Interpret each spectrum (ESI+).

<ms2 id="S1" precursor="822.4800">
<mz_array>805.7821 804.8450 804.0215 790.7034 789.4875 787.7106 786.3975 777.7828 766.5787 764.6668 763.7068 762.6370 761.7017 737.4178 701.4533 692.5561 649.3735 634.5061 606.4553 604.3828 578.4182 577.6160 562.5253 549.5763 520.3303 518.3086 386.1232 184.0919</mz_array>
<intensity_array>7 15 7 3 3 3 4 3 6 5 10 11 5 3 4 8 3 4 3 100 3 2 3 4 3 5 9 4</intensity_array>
<ann>"" "" "" "" "" "" "" "" "" "" "" "" "" "" "" "" "" "" "" "C32H57KN2O6+•" "" "" "" "" "" "" "" "C4H14N3O5+"</ann>
</ms2>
Tentatively Irganox 3114, CC(C)(C)c1cc(Cn2c(=O)n(Cc3cc(C(C)(C)C)c(O)c(C(C)(C)C)c3)c(=O)n(Cc3cc(C(C)(C)C)c(O)c(C(C)(C)C)c3)c2=O)cc(C(C)(C)C)c1O or a related isomer (C48H69N3O6, [M+K]+). This ion alone may not settle the call. Estimated probability 0.52. Retention 14.6 min.

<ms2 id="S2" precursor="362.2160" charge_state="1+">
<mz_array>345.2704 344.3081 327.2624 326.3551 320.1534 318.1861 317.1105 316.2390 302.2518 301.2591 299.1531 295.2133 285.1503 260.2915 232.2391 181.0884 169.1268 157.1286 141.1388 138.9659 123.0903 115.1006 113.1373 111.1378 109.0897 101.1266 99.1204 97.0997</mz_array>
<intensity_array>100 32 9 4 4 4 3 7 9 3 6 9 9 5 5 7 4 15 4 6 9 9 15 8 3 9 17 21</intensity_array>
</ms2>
The ion is C17H32NO7+. This scan alone may not settle the call. Much of the strong signal is not assigned to this ion. Retention 15.0 min.

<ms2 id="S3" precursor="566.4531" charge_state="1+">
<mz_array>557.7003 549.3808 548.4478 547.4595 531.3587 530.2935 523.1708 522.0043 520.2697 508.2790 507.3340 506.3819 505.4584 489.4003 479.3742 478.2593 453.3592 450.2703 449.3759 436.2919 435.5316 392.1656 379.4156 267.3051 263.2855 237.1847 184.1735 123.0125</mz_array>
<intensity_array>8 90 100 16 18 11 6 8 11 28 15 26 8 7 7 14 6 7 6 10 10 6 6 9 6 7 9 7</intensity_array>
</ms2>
The ion is C30H65NO6P+. This scan alone may not settle the call. Retention 14.8 min.

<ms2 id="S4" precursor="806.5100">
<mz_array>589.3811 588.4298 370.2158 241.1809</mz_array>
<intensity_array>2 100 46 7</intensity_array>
<ann>"" "" "C26H28NO+" ""</ann>
</ms2>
Ion formula probably C46H74NNaO7P+. This ion alone may not settle the call. Estimated probability 0.61. Retention 14.5 min.

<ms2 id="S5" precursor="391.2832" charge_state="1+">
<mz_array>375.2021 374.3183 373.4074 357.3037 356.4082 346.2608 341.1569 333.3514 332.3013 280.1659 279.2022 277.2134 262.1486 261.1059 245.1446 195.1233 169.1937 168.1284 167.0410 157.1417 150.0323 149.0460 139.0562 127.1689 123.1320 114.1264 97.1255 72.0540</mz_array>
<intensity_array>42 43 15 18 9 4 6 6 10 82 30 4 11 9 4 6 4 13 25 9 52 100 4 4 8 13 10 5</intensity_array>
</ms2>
Ion formula probably C24H39O4+. This scan alone may not settle the call. Much of the strong signal is not assigned to this ion. Retention 14.9 min.

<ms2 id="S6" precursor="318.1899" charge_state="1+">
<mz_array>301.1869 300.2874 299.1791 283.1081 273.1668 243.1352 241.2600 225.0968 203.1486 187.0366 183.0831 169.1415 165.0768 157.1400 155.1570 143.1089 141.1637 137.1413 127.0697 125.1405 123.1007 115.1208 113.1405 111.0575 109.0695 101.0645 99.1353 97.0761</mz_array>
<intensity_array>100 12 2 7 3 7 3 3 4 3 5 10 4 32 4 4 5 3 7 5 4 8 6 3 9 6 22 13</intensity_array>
<ann>"" "" "" "" "" "" "" "" "" "" "" "" "" "" "" "" "C10H21+ loss of C5H7NO6" "" "" "" "" "" "" "" "" "" "" ""</ann>
</ms2>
The ion is C15H28NO6+. This scan alone may not settle the call. Estimated probability 0.96. Retention 14.5 min.

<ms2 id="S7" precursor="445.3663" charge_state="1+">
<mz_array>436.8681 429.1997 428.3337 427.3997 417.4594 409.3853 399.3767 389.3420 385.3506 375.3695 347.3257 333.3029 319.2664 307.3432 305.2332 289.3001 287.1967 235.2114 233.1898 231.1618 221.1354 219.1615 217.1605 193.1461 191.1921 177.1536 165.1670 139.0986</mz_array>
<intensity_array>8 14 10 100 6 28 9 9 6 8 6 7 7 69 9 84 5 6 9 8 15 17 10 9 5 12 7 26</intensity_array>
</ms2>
Ion formula probably C29H49O3+. This scan alone may not settle the call. Much of the strong signal is not assigned to this ion. Retention 14.6 min.

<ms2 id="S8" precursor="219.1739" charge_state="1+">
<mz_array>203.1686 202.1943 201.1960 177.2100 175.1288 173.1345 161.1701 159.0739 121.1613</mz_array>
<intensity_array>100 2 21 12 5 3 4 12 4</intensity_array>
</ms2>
Ion formula probably C15H23O+. This scan alone may not settle the call. Much of the strong signal is not assigned to this ion. Retention 14.5 min.

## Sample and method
Source: Homo sapiens
Instrument: LTQ Velos ETD
Study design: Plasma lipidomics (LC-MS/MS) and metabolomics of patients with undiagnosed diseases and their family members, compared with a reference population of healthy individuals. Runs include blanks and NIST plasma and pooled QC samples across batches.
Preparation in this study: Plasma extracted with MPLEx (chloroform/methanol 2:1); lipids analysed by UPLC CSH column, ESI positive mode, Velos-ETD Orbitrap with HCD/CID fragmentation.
Material: blood plasma
Method: LC-MS/MS lipidomics, positive mode
Study: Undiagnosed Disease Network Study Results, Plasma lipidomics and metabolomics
